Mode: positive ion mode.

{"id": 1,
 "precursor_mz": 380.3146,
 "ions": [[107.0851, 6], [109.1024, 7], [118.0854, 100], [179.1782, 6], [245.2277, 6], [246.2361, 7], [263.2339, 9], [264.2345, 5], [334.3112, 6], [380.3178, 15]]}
Ion formula C23H42NO3+; adduct and structure open. This scan alone may not settle the call. tR 6.2 min.
Annotated peaks: 107.0851: C8H11+; 118.0854: C5H12NO2+; 179.1782: C13H23+; 334.3112: C22H40NO+ loss of CH2O2; 380.3178: precursor

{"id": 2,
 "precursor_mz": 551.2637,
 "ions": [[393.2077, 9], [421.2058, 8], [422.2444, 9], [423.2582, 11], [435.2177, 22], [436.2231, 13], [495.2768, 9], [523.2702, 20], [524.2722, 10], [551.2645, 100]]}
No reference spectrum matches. No formula scored well. Mass differences fit CO to 523.2702. tR 6.2 min.

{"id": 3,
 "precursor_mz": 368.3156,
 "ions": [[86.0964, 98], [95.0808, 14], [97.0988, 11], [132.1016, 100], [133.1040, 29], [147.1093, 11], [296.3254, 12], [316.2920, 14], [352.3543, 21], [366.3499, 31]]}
Ion C22H42NO3+, likely [M+H]+ of C22H41NO3; structure open. tR 6.2 min.
Annotated peaks: 86.0964: C5H12N+; 132.1016: C6H14NO2+

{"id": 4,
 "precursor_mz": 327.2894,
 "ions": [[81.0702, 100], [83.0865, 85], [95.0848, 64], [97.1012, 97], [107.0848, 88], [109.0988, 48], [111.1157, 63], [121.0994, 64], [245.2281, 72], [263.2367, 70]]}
Ion C20H39O3+, likely [M+H]+ of C20H38O3; structure open. tR 6.3 min.

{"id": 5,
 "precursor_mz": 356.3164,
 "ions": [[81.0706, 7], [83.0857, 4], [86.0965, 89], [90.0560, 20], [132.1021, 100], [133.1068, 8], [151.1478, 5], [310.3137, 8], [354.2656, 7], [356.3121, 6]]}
Ion C21H42NO3+, likely [M+H]+ of C21H41NO3; structure open. This scan alone may not settle the call. tR 6.3 min.
Annotated peaks: 81.0706: C6H9+; 86.0965: C5H12N+; 132.1021: C6H14NO2+; 151.1478: C11H19+; 356.3121: precursor
Possible structures for C21H41NO3 [M+H]+ (probability): 3-methyl-2-(pentadecanoylamino)pentanoic acid, CCCCCCCCCCCCCCC(=O)NC(C(=O)O)C(C)CC: 0.16; 4-methyl-2-(pentadecanoylamino)pentanoic acid, CCCCCCCCCCCCCCC(=O)NC(CC(C)C)C(=O)O (in silico): 0.03; none of these: 0.81

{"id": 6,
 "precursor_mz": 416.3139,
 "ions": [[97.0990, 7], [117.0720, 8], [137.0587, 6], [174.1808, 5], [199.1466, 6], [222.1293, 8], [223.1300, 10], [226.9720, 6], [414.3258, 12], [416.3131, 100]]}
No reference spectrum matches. No formula scored well. tR 6.5 min.

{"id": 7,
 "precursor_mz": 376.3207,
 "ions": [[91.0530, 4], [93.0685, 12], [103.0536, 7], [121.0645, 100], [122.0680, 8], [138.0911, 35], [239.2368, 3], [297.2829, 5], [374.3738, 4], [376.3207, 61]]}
Likely N-[2-(4-hydroxyphenyl)ethyl]hexadecanamide, CCCCCCCCCCCCCCCC(=O)NCCc1ccc(O)cc1 or a close isomer (C24H41NO2, [M+H]+). tR 6.5 min.
Annotated peaks: 103.0536: C8H7+; 121.0645: C8H9O+; 138.0911: C8H12NO+; 376.3207: precursor
Possible structures for C24H41NO2 [M+H]+ (probability): N-[2-(4-hydroxyphenyl)ethyl]hexadecanamide, CCCCCCCCCCCCCCCC(=O)NCCc1ccc(O)cc1: 0.46; none of these: 0.54

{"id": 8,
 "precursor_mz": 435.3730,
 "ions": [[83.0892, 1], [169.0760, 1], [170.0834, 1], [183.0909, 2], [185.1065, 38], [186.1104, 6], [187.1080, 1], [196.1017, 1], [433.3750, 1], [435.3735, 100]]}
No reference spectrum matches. Ranked ion formulas (unconfirmed): C30H47N2+ 0.37. tR 6.5 min.

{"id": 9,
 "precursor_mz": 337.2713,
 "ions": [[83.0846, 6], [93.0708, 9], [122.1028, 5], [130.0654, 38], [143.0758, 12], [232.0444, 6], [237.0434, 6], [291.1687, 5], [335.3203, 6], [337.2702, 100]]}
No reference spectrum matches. No formula scored well. By mass alone: 130.0654 C9H8N+, 83.0846 C6H11+. Possible markers: 130.0654 (indole methylene). tR 6.5 min.

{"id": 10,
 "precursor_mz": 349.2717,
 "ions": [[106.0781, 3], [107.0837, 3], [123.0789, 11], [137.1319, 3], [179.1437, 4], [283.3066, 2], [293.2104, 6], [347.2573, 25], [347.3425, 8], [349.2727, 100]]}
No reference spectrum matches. No formula scored well. Mass differences fit C4H8 to 293.2104. By mass alone: 137.1319 C10H17+. tR 6.5 min.

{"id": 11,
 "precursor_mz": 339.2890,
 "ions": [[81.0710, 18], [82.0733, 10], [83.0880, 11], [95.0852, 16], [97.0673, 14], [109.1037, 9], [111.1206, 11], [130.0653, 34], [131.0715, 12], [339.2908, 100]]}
Tentative composition C21H39O3+. tR 6.6 min.

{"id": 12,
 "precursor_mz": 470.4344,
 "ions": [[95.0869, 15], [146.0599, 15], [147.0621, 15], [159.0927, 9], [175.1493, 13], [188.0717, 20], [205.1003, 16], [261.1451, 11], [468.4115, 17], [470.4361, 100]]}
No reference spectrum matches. No formula scored well. tR 6.6 min.

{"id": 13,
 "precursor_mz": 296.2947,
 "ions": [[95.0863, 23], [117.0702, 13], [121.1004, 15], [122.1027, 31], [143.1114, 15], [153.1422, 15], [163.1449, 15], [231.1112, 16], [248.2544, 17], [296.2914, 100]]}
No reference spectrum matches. No formula scored well. By mass alone: 95.0863 C7H11+. tR 6.6 min.

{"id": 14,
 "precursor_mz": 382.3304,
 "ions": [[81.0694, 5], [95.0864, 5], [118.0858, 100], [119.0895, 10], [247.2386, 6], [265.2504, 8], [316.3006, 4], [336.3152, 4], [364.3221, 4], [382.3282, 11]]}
A weak lead: FA 18:1 amide of norvaline, C23H43NO3, [M+H]+. tR 6.7 min.
Annotated peaks: 81.0694: C6H9+; 95.0864: C7H11+; 118.0858: C5H12NO2+; 265.2504: C18H33O+; 316.3006: C22H38N+ loss of CH6O3; 364.3221: C23H42NO2+ loss of H2O; 382.3282: precursor

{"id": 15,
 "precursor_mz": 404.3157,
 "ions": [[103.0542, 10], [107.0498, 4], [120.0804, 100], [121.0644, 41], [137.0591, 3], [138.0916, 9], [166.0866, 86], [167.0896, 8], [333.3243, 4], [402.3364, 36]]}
Tentatively Phe-C16:0, CCCCCCCCCCCCCCCC(=O)NC(Cc1ccccc1)C(=O)O or a related isomer (C25H41NO3, [M+H]+). Class: Carboxylic acids and derivatives. tR 6.8 min.
Annotated peaks: 103.0542: C8H7+; 107.0498: C7H7O+; 120.0804: C8H10N+; 121.0644: C8H9O+; 138.0916: C8H12NO+; 166.0866: C9H12NO2+
Possible structures for C25H41NO3 [M+H]+ (probability): Phe-C16:0, CCCCCCCCCCCCCCCC(=O)NC(Cc1ccccc1)C(=O)O: 0.60; PABA-C18:0, CCCCCCCCCCCCCCCCCC(=O)Nc1ccc(C(=O)O)cc1: 0.13; none of these: 0.27

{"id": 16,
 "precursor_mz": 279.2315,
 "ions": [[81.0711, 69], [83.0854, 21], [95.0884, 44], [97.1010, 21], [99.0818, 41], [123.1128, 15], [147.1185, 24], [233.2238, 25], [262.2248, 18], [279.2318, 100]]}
Tentative composition C18H31O2+. Possibly formed in the source. tR 6.8 min.

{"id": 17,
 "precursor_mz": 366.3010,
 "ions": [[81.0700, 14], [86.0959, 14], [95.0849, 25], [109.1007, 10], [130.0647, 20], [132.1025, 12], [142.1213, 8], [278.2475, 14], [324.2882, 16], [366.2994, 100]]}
Tentative composition C22H40NO3+. tR 6.8 min.
Annotated peaks: 81.0700: C6H9+; 86.0959: C5H12N+; 95.0849: C7H11+; 109.1007: C8H13+; 130.0647: C9H8N+; 132.1025: C6H14NO2+; 142.1213: C8H16NO+; 278.2475: C18H32NO+ loss of C4H8O2; 324.2882: C20H38NO2+ loss of C2H2O; 366.2994: precursor
Possible structures for C22H36O3 [M+NH4]+ (probability): incensole acetate, CC(=O)OC1CCC(C)=CCCC(C)=CCC2(C(C)C)CCC1(C)O2: 0.06; none of these: 0.94

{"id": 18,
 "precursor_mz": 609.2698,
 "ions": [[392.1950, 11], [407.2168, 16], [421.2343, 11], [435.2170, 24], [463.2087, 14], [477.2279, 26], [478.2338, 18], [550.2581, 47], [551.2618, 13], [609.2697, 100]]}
Tentative composition C35H37N4O6+. tR 6.8 min.
Annotated peaks: 392.1950: C23H26N3O3+; 477.2279: C30H29N4O2+; 609.2697: precursor

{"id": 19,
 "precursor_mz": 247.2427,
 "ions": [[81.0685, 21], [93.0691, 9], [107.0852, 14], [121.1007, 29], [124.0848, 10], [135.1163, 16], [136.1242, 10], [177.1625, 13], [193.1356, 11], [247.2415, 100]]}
Tentative composition C18H31+. tR 6.9 min.
Annotated peaks: 93.0691: C7H9+; 107.0852: C8H11+; 121.1007: C9H13+; 135.1163: C10H15+; 177.1625: C13H21+ loss of C5H10; 247.2415: precursor

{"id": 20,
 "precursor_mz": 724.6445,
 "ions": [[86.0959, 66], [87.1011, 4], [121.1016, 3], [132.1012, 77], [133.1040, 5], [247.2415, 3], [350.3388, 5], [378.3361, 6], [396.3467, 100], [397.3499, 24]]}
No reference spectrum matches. Ranked ion formulas (unconfirmed): C44H86NO6+ 0.83. Assuming C44H86NO6+: main product ions: 396.3467 C24H46NO3+, 378.3361 C24H44NO2+, 350.3388 C23H44NO+. tR 6.9 min.

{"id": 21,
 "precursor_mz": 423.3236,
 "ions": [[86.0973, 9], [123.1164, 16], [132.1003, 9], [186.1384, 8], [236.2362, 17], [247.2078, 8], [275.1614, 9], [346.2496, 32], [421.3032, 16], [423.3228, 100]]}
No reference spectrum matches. No formula scored well. By mass alone: 123.1164 C9H15+, 86.0973 C5H12N+. Possible markers: 86.0973 (leucine or isoleucine immonium). tR 7.1 min.

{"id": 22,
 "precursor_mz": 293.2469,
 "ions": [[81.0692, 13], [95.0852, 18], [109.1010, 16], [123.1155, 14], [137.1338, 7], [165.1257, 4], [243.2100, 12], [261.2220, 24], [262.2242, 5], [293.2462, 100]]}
A weak lead: FA 18:3 methyl ester, C19H32O2, [M+H]+. tR 7.1 min.
Annotated peaks: 81.0692: C6H9+; 95.0852: C7H11+; 109.1010: C8H13+; 123.1155: C9H15+; 243.2100: C18H27+ loss of CH6O2; 261.2220: C18H29O+ loss of CH4O; 293.2462: precursor

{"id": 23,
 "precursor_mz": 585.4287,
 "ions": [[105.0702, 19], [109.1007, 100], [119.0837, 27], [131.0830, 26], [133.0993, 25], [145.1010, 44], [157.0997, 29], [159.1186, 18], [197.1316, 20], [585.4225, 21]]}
Ion formula C40H57O3+; adduct and structure open. This scan alone may not settle the call. tR 7.2 min.
Annotated peaks: 105.0702: C8H9+; 109.1007: C8H13+; 145.1010: C11H13+; 197.1316: C15H17+; 585.4225: precursor
Possible structures for C40H56O3 [M+H]+ (probability): Antheraxanthin, CC(C=CC=C(C)C=CC1=C(C)CC(O)CC1(C)C)=CC=CC=C(C)C=CC=C(C)C=CC12OC1(C)CC(O)CC2(C)C: 0.07; loroxanthin, CC(C=CC=C(C)C=CC1C(C)=CC(O)CC1(C)C)=CC=CC=C(C)C=CC=C(C=CC1=C(C)CC(O)CC1(C)C)CO: 0.05; none of these: 0.88

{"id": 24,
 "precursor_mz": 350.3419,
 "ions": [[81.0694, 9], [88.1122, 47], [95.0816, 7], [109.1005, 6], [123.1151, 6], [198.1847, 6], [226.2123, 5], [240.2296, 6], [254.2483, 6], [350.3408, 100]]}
Likely amylamine-C18:2, CCCCCC=CCC=CCCCCCCCC(=O)NCCCCC or a close isomer (C23H43NO, [M+H]+). tR 7.2 min.
Annotated peaks: 81.0694: C6H9+; 88.1122: C5H14N+; 109.1005: C8H13+; 198.1847: C12H24NO+; 254.2483: C16H32NO+ loss of C7H12; 350.3408: precursor
Possible structures for C23H43NO [M+H]+ (probability): amylamine-C18:2, CCCCCC=CCC=CCCCCCCCC(=O)NCCCCC: 0.44; none of these: 0.56

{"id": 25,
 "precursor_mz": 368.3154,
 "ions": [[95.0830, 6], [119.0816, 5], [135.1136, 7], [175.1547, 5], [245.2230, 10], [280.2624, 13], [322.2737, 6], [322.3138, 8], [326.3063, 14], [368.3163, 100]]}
Tentative composition C22H42NO3+. tR 7.2 min.

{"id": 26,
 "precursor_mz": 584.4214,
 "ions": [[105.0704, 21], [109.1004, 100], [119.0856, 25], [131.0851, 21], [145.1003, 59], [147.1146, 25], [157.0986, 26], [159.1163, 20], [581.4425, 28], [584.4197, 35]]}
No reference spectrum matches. No formula scored well. By mass alone: 159.1163 C12H15+, 145.1003 C11H13+, 131.0851 C10H11+, 119.0856 C9H11+, 109.1004 C8H13+, 105.0704 C8H9+. tR 7.2 min.

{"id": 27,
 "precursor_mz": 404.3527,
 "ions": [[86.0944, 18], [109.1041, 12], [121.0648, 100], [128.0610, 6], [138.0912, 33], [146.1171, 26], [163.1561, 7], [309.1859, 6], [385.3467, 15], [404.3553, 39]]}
Ion C26H46NO2+, likely [M+H]+ of C26H45NO2; structure open. tR 7.2 min.
Annotated peaks: 121.0648: C8H9O+; 138.0912: C8H12NO+; 146.1171: C7H16NO2+; 404.3553: precursor
Possible structures for C26H45NO2 [M+H]+ (probability): C18 0 N-Acyl Tyramine, CCCCCCCCCCCCCCCCCC(=O)NCCc1ccc(O)cc1 (in silico): 0.11; N-[(4-methoxyphenyl)methyl]octadecanamide, CCCCCCCCCCCCCCCCCC(=O)NCc1ccc(OC)cc1: 0.06; CCCCCCCCCCCCCCCCCC(=O)NCCc1cccc(O)c1 (in silico): 0.04; none of these: 0.79

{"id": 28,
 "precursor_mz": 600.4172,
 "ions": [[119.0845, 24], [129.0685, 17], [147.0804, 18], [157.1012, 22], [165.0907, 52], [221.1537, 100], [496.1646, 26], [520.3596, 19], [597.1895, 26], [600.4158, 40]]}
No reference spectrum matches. No formula scored well. By mass alone: 157.1012 C12H13+. tR 7.2 min.

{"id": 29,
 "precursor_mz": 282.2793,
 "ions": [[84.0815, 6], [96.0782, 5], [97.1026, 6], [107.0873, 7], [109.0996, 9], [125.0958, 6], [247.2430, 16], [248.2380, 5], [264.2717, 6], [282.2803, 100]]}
Ion formula C18H36NO+; adduct and structure open. tR 7.3 min.

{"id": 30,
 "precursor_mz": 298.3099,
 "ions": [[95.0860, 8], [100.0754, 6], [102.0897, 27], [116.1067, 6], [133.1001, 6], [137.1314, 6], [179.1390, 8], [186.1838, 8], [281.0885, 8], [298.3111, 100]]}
Ion formula C19H40NO+; adduct and structure open. tR 7.3 min.

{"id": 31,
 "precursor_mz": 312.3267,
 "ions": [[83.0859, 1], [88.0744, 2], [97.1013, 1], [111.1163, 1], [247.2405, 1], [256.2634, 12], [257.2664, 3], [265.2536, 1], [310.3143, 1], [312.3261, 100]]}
Ion C20H42NO+, likely [M+H]+ of C20H41NO; structure open. tR 7.3 min.
Annotated peaks: 83.0859: C6H11+; 88.0744: C4H10NO+; 97.1013: C7H13+; 111.1163: C8H15+; 256.2634: C16H34NO+ loss of C4H8; 312.3261: precursor
Possible structures for C20H41NO [M+H]+ (probability): Palmitamide, N-isobutyl-, CCCCCCCCCCCCCCCC(=O)NCC(C)C: 0.09; N-butylhexadecanamide, CCCCCCCCCCCCCCCC(=O)NCCCC: 0.08; none of these: 0.83

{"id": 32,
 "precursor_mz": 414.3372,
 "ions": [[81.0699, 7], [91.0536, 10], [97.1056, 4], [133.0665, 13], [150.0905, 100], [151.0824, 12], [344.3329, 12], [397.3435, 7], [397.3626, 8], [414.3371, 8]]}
Ion C27H44NO2+, likely [M+H]+ of C27H43NO2; structure open. tR 7.3 min.
Annotated peaks: 81.0699: C6H9+; 91.0536: C7H7+; 150.0905: C9H12NO+; 414.3371: precursor

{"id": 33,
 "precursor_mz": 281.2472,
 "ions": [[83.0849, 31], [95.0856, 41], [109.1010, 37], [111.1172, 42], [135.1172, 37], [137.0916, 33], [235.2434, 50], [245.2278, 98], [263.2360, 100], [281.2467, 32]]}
Ion formula C18H33O2+; adduct and structure open. tR 7.3 min.

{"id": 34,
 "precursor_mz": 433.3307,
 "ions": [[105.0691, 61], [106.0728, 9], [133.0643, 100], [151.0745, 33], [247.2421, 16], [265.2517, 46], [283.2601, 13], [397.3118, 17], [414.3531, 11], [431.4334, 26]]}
Ion C27H45O4+, likely [M+H]+ of C27H44O4; structure open. tR 7.3 min.
Annotated peaks: 105.0691: C8H9+; 133.0643: C9H9O+; 151.0745: C9H11O2+; 247.2421: C18H31+; 265.2517: C18H33O+; 397.3118: C27H41O2+ loss of 2 H2O

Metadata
Species: Homo sapiens
Acquired on: maXis
Method: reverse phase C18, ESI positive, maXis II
Extract: methanol-water (1:1)
Material: feces
Clinical group: healthy
Project: twin study
Tags: fecal, NAFLD, twins
